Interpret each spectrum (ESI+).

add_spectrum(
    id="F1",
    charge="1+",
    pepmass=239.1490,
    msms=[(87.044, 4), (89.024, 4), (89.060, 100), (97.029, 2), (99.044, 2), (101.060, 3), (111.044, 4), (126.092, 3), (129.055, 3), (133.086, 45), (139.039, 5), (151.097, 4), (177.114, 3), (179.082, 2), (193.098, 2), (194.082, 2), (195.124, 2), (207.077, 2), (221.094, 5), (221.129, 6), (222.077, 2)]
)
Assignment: Likely pentaethylene glycol, OCCOCCOCCOCCOCCO (C10H22O6, [M+H]+). Likely class: Organooxygen compounds. Estimated probability 0.77. Observed at 93 s.
Possible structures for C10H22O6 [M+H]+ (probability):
- pentaethylene glycol, OCCOCCOCCOCCOCCO, p=77%
- other, p=23%
Peak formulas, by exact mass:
- m/z 111.044 C6H7O2+
- m/z 89.060 C4H9O2+ from *CCOCCO
- m/z 89.024 C3H5O3+

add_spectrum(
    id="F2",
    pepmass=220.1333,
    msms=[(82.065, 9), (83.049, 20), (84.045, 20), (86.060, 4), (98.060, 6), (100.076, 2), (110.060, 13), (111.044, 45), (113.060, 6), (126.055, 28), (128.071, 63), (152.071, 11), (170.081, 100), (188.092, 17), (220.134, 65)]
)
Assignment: C13H18NO2+; most likely C13H17NO2 as [M+H]+. No structure assigned. Estimated probability 0.78. Observed at 94 s.
Peak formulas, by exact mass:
- m/z 220.134 C13H18NO2+ (precursor)
- m/z 152.071 C8H10NO2+ (C5H8 lost)
- m/z 128.071 C6H10NO2+ (C7H8 lost)
- m/z 126.055 C6H8NO2+ (C7H10 lost)
- m/z 113.060 C6H9O2+
- m/z 111.044 C6H7O2+
- m/z 110.060 C6H8NO+
- m/z 98.060 C5H8NO+
- m/z 86.060 C4H8NO+
- m/z 84.045 C4H6NO+
- m/z 83.049 C5H7O+
- m/z 82.065 C5H8N+

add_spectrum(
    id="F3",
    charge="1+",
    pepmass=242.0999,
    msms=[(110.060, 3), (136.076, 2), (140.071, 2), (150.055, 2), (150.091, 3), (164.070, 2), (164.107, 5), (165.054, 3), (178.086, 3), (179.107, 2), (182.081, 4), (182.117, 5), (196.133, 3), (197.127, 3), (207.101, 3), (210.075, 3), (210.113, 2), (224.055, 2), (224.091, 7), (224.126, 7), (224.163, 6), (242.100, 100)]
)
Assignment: The ion is C9H17NNaO5+. This ion alone may not settle the call. Observed at 79 s.

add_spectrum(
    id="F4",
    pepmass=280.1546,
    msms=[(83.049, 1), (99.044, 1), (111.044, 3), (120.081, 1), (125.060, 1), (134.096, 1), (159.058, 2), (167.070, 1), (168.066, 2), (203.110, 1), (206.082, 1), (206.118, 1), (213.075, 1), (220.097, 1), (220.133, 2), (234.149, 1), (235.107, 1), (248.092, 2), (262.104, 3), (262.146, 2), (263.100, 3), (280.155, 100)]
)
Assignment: Ion formula probably C15H22NO4+. Estimated probability 0.89. Observed at 91 s.
Peak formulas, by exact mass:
- m/z 280.155 C15H22NO4+ (precursor)
- m/z 234.149 C14H20NO2+ (CH2O2 lost)
- m/z 220.133 C13H18NO2+ (C2H4O2 lost)
- m/z 220.097 C12H14NO3+ (C3H8O lost)
- m/z 206.118 C12H16NO2+ (C3H6O2 lost)
- m/z 206.082 C11H12NO3+ (C4H10O lost)
- m/z 168.066 C8H10NO3+
- m/z 167.070 C9H11O3+
- m/z 134.096 C9H12N+
- m/z 125.060 C7H9O2+
- m/z 120.081 C8H10N+
- m/z 111.044 C6H7O2+
- m/z 99.044 C5H7O2+
- m/z 83.049 C5H7O+

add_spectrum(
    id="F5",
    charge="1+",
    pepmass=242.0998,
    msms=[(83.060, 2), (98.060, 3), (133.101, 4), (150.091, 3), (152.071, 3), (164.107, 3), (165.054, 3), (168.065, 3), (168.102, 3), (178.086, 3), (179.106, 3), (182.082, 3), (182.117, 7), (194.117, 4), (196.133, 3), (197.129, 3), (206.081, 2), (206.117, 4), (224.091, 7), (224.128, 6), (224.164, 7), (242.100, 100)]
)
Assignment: The ion is C9H17NNaO5+. This ion alone may not settle the call. Observed at 85 s.

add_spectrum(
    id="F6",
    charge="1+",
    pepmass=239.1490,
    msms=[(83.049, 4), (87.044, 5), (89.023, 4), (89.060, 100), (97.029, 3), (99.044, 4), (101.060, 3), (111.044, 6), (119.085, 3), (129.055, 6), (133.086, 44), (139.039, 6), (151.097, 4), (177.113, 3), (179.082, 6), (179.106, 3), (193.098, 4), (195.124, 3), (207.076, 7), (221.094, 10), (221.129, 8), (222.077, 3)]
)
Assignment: Tentative formulas, best first: C10H23O6+, score 0.63. The first would be C10H22O6 as [M+H]+. Under C10H23O6+: fragments: 129.055 C6H9O3+, 111.044 C6H7O2+, 89.060 C4H9O2+, 89.023 C3H5O3+, 87.044 C4H7O2+, 83.049 C5H7O+. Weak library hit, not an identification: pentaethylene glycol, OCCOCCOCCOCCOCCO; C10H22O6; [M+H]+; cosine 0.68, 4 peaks. Observed at 81 s.

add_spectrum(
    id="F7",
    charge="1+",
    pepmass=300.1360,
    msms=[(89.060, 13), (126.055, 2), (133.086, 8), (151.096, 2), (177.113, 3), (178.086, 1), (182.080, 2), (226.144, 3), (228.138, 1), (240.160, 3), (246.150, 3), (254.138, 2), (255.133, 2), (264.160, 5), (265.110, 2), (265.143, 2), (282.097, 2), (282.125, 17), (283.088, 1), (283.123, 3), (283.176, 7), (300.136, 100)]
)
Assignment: Neutral losses: H2O to 282.125. Fragments with one fitting formula: 126.055 C6H8NO2+, 89.060 C4H9O2+. Tentative formulas, best first: C14H23NO4P+, score 0.72; C15H23ClNO3+, score 0.25. The first would be C14H22NO4P as [M+H]+. Observed at 83 s.

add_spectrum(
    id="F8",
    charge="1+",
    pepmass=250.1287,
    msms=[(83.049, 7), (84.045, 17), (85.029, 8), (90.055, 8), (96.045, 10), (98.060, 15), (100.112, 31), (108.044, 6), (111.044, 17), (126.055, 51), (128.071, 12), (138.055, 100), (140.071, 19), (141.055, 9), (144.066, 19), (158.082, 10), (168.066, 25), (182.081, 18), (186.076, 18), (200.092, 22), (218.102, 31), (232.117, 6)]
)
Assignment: Tentatively COC1OC(CO)C(OC)C(O)C1NC(C)=O or a related isomer (C10H19NO6, [M+H]+). Likely class: Organooxygen compounds. Estimated probability 0.50. Observed at 63 s.
Peak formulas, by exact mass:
- m/z 232.117 C10H18NO5+ (H2O lost)
- m/z 218.102 C9H16NO5+ (CH4O lost)
- m/z 200.092 C9H14NO4+ (CH6O2 lost)
- m/z 186.076 C8H12NO4+ (C2H8O2 lost)
- m/z 182.081 C9H12NO3+ (CH8O3 lost)
- m/z 168.066 C8H10NO3+ (C2H10O3 lost)
- m/z 158.082 C7H12NO3+ (C3H8O3 lost)
- m/z 144.066 C6H10NO3+
- m/z 141.055 C7H9O3+
- m/z 140.071 C7H10NO2+
- m/z 138.055 C7H8NO2+
- m/z 128.071 C6H10NO2+
- m/z 126.055 C6H8NO2+
- m/z 111.044 C6H7O2+
- m/z 108.044 C6H6NO+
- m/z 100.112 C6H14N+
- m/z 98.060 C5H8NO+
- m/z 96.045 C5H6NO+
- m/z 90.055 C3H8NO2+
- m/z 85.029 C4H5O2+
- m/z 84.045 C4H6NO+
- m/z 83.049 C5H7O+

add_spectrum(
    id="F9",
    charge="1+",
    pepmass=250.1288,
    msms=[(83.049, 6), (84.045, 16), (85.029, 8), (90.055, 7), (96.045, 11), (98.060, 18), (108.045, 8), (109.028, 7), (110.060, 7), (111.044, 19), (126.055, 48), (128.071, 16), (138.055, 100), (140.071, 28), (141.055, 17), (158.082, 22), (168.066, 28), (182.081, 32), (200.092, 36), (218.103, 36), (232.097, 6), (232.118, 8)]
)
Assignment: Tentatively COC1OC(CO)C(OC)C(O)C1NC(C)=O or a related isomer (C10H19NO6, [M+H]+). Estimated probability 0.50. Observed at 69 s.
Peak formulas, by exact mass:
- m/z 232.118 C10H18NO5+ (H2O lost)
- m/z 218.103 C9H16NO5+ (CH4O lost)
- m/z 200.092 C9H14NO4+ (CH6O2 lost)
- m/z 182.081 C9H12NO3+ (CH8O3 lost)
- m/z 168.066 C8H10NO3+ (C2H10O3 lost)
- m/z 158.082 C7H12NO3+ (C3H8O3 lost)
- m/z 141.055 C7H9O3+
- m/z 140.071 C7H10NO2+
- m/z 138.055 C7H8NO2+
- m/z 128.071 C6H10NO2+
- m/z 126.055 C6H8NO2+
- m/z 111.044 C6H7O2+
- m/z 110.060 C6H8NO+
- m/z 109.028 C6H5O2+
- m/z 108.045 C6H6NO+
- m/z 98.060 C5H8NO+
- m/z 96.045 C5H6NO+
- m/z 90.055 C3H8NO2+
- m/z 85.029 C4H5O2+
- m/z 84.045 C4H6NO+
- m/z 83.049 C5H7O+

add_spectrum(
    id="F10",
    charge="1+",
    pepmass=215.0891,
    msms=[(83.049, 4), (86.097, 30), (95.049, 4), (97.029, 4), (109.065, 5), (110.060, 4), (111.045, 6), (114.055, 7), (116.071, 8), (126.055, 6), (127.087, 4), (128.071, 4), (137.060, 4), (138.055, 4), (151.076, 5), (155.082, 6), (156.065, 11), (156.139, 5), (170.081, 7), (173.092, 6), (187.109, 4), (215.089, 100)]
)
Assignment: Fragments with one fitting formula: 173.092 C7H13N2O3+, 170.081 C8H12NO3+, 156.065 C7H10NO3+, 155.082 C7H11N2O2+, 138.055 C7H8NO2+, 110.060 C6H8NO+. Observed at 75 s.

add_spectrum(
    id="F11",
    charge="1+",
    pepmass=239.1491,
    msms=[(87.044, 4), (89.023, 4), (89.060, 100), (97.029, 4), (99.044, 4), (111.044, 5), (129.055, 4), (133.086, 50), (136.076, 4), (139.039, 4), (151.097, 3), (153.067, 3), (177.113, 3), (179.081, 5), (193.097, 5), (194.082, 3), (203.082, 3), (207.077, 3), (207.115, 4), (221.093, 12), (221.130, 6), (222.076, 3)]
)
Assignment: Tentative formulas, best first: C10H23O6+, score 0.71. The first would be C10H22O6 as [M+H]+. Under C10H23O6+: main product ions: 129.055 C6H9O3+, 111.044 C6H7O2+, 89.060 C4H9O2+, 89.023 C3H5O3+. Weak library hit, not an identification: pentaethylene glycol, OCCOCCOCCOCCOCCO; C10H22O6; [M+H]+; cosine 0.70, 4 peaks. Observed at 68 s.

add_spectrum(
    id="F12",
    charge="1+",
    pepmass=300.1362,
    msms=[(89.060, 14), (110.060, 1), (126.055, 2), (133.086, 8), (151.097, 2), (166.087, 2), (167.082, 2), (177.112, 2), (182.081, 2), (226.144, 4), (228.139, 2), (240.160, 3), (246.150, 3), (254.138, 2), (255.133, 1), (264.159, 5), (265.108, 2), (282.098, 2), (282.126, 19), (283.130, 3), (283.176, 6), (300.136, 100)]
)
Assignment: Neutral losses: H2O to 282.126. Tentative formulas, best first: C14H23NO4P+, score 0.76; C15H23ClNO3+, score 0.21. The first would be C14H22NO4P as [M+H]+. Under C14H23NO4P+: assigned ions: 282.126 C14H21NO3P+, 110.060 C6H8NO+. Observed at 96 s.

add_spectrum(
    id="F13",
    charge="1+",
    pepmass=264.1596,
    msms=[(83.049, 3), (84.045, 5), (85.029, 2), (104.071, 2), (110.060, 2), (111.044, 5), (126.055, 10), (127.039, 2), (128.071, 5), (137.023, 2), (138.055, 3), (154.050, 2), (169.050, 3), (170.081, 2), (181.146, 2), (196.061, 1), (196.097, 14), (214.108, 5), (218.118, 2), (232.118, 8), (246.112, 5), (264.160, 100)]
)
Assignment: Ion formula probably C15H22NO3+. Estimated probability 0.81. Observed at 94 s.
Peak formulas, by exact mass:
- m/z 264.160 C15H22NO3+ (precursor)
- m/z 218.118 C13H16NO2+ (C2H6O lost)
- m/z 196.097 C10H14NO3+ (C5H8 lost)
- m/z 170.081 C8H12NO3+ (C7H10 lost)
- m/z 154.050 C7H8NO3+
- m/z 138.055 C7H8NO2+
- m/z 137.023 C7H5O3+
- m/z 128.071 C6H10NO2+
- m/z 127.039 C6H7O3+
- m/z 126.055 C6H8NO2+
- m/z 111.044 C6H7O2+
- m/z 110.060 C6H8NO+
- m/z 104.071 C4H10NO2+
- m/z 85.029 C4H5O2+
- m/z 84.045 C4H6NO+
- m/z 83.049 C5H7O+

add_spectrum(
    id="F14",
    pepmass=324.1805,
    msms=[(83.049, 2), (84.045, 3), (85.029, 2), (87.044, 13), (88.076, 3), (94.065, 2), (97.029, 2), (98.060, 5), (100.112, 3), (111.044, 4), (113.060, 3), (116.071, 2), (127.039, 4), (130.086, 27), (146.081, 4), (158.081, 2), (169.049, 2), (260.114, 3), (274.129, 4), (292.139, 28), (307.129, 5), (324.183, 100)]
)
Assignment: Fragments with one fitting formula: 169.049 C8H9O4+, 158.081 C7H12NO3+, 146.081 C6H12NO3+, 130.086 C6H12NO2+, 127.039 C6H7O3+, 116.071 C5H10NO2+, 113.060 C6H9O2+, 111.044 C6H7O2+, 100.112 C6H14N+, 98.060 C5H8NO+, 97.029 C5H5O2+, 94.065 C6H8N+, 88.076 C4H10NO+, 87.044 C4H7O2+, 85.029 C4H5O2+, 84.045 C4H6NO+, 83.049 C5H7O+. Observed at 72 s.

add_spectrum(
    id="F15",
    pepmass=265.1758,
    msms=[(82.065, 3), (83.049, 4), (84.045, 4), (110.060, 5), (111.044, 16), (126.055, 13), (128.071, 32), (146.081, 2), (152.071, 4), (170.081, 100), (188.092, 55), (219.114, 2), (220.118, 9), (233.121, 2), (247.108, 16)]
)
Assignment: C11H25N2O5+; most likely C11H21NO5 as [M+NH4]+. No structure assigned. Estimated probability 0.84. Observed at 82 s.
Peak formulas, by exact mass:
- m/z 220.118 C9H18NO5+ (C2H7N lost)
- m/z 188.092 C8H14NO4+ (C3H11NO lost)
- m/z 170.081 C8H12NO3+ (C3H13NO2 lost)
- m/z 128.071 C6H10NO2+
- m/z 126.055 C6H8NO2+
- m/z 111.044 C6H7O2+
- m/z 110.060 C6H8NO+
- m/z 84.045 C4H6NO+
- m/z 83.049 C5H7O+

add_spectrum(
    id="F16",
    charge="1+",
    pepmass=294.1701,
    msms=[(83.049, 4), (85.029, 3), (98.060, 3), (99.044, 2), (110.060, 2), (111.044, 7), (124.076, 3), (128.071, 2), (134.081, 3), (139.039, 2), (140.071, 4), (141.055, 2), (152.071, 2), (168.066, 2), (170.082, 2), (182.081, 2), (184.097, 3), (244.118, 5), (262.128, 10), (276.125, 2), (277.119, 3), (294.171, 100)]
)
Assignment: Ion formula probably C16H24NO4+. Estimated probability 0.75. Observed at 85 s.
Peak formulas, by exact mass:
- m/z 294.171 C16H24NO4+ (precursor)
- m/z 184.097 C9H14NO3+
- m/z 182.081 C9H12NO3+
- m/z 170.082 C8H12NO3+
- m/z 168.066 C8H10NO3+
- m/z 152.071 C8H10NO2+
- m/z 141.055 C7H9O3+
- m/z 140.071 C7H10NO2+
- m/z 139.039 C7H7O3+
- m/z 134.081 C5H12NO3+
- m/z 128.071 C6H10NO2+
- m/z 124.076 C7H10NO+
- m/z 111.044 C6H7O2+
- m/z 110.060 C6H8NO+
- m/z 99.044 C5H7O2+
- m/z 98.060 C5H8NO+
- m/z 85.029 C4H5O2+
- m/z 83.049 C5H7O+

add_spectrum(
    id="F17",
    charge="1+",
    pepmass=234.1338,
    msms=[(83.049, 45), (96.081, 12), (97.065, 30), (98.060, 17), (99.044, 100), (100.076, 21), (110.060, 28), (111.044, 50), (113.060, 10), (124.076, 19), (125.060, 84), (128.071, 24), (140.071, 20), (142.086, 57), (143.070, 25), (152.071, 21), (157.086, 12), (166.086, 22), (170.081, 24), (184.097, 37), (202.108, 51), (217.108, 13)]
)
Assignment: Tentatively N-(4-hydroxy-2,5-dimethoxy-6-methyloxan-3-yl)acetamide, COC1OC(C)C(OC)C(O)C1NC(C)=O or a related isomer (C10H19NO5, [M+H]+). Estimated probability 0.51. Observed at 84 s.
Peak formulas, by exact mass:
- m/z 217.108 C10H17O5+ (NH3 lost)
- m/z 202.108 C9H16NO4+ (CH4O lost)
- m/z 184.097 C9H14NO3+ (CH6O2 lost)
- m/z 170.081 C8H12NO3+ (C2H8O2 lost)
- m/z 166.086 C9H12NO2+ (CH8O3 lost)
- m/z 157.086 C8H13O3+ (C2H7NO2 lost)
- m/z 152.071 C8H10NO2+ (C2H10O3 lost)
- m/z 143.070 C7H11O3+ (C3H9NO2 lost)
- m/z 142.086 C7H12NO2+ (C3H8O3 lost)
- m/z 140.071 C7H10NO2+ (C3H10O3 lost)
- m/z 128.071 C6H10NO2+
- m/z 125.060 C7H9O2+
- m/z 124.076 C7H10NO+
- m/z 113.060 C6H9O2+
- m/z 111.044 C6H7O2+
- m/z 110.060 C6H8NO+
- m/z 100.076 C5H10NO+
- m/z 99.044 C5H7O2+
- m/z 98.060 C5H8NO+
- m/z 97.065 C6H9O+
- m/z 96.081 C6H10N+
- m/z 83.049 C5H7O+

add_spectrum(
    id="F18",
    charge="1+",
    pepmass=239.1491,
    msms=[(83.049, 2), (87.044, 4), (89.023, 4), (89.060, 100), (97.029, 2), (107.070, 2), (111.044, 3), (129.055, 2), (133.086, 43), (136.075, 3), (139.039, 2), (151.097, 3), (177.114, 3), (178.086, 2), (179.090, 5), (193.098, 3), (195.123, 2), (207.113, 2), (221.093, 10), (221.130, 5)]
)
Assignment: Likely pentaethylene glycol, OCCOCCOCCOCCOCCO or a close isomer (C10H22O6, [M+H]+). Estimated probability 0.81. Observed at 61 s.
Possible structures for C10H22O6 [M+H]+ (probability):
- pentaethylene glycol, OCCOCCOCCOCCOCCO, p=41%
- other, p=59%
Peak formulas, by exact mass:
- m/z 89.060 C4H9O2+
- m/z 87.044 C4H7O2+

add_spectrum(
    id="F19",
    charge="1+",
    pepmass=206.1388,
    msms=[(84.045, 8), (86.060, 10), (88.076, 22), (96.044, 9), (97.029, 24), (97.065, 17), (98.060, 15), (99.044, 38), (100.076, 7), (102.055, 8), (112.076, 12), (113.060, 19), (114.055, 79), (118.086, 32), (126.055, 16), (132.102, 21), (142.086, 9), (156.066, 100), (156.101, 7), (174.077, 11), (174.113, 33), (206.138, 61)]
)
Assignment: The ion is C9H20NO4+. Estimated probability 0.94. Observed at 65 s.
Peak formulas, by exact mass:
- m/z 206.138 C9H20NO4+ (precursor)
- m/z 174.113 C8H16NO3+ (CH4O lost)
- m/z 156.101 C8H14NO2+ (CH6O2 lost)
- m/z 142.086 C7H12NO2+ (C2H8O2 lost)
- m/z 132.102 C6H14NO2+ (C3H6O2 lost)
- m/z 126.055 C6H8NO2+ (C3H12O2 lost)
- m/z 118.086 C5H12NO2+ (C4H8O2 lost)
- m/z 113.060 C6H9O2+ (C3H11NO2 lost)
- m/z 112.076 C6H10NO+ (C3H10O3 lost)
- m/z 102.055 C4H8NO2+
- m/z 100.076 C5H10NO+
- m/z 99.044 C5H7O2+
- m/z 98.060 C5H8NO+
- m/z 97.065 C6H9O+
- m/z 97.029 C5H5O2+
- m/z 96.044 C5H6NO+
- m/z 88.076 C4H10NO+
- m/z 86.060 C4H8NO+
- m/z 84.045 C4H6NO+

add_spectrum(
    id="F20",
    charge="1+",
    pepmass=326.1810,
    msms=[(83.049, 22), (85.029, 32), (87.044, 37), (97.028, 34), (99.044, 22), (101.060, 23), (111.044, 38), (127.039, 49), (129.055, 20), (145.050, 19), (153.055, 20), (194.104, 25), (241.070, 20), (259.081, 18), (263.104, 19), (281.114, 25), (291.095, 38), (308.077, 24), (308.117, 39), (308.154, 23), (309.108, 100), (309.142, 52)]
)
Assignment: Ion formula probably C13H28NO8+. The call may need more than this one scan. Estimated probability 0.73. Observed at 78 s.
Possible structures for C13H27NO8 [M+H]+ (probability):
- NC(=O)OCCOCCOCCOCCOCCOCCO, p=41%
- other, p=59%
Peak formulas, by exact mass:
- m/z 153.055 C8H9O3+
- m/z 145.050 C6H9O4+
- m/z 129.055 C6H9O3+
- m/z 127.039 C6H7O3+
- m/z 111.044 C6H7O2+
- m/z 101.060 C5H9O2+
- m/z 99.044 C5H7O2+
- m/z 97.028 C5H5O2+
- m/z 87.044 C4H7O2+
- m/z 85.029 C4H5O2+
- m/z 83.049 C5H7O+

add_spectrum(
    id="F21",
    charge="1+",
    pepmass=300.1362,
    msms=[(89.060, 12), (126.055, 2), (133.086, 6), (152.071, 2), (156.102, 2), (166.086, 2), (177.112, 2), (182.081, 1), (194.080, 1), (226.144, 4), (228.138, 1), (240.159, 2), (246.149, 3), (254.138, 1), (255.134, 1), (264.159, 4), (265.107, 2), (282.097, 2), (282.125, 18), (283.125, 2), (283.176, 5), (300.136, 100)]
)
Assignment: Neutral losses: H2O to 282.125. Fragments with one fitting formula: 152.071 C8H10NO2+, 126.055 C6H8NO2+, 89.060 C4H9O2+. Tentative formulas, best first: C14H23NO4P+, score 0.76; C15H23ClNO3+, score 0.21. The first would be C14H22NO4P as [M+H]+. Observed at 89 s.

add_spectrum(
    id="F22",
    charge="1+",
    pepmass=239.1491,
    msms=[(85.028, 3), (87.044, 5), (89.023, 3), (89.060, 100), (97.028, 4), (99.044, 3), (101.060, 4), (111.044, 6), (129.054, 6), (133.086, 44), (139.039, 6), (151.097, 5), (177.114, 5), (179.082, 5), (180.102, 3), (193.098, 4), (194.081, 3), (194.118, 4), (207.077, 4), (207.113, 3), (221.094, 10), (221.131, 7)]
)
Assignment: Fragments with one fitting formula: 89.060 C4H9O2+. Tentative formulas, best first: C10H23O6+, score 0.49. Observed at 74 s.

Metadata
Source given for the study: Ocean Environmental Samples
MS platform: Q Exactive
This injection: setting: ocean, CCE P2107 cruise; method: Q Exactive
Study: 220420 CCEP2107JA EnvMetabOrbi
Repository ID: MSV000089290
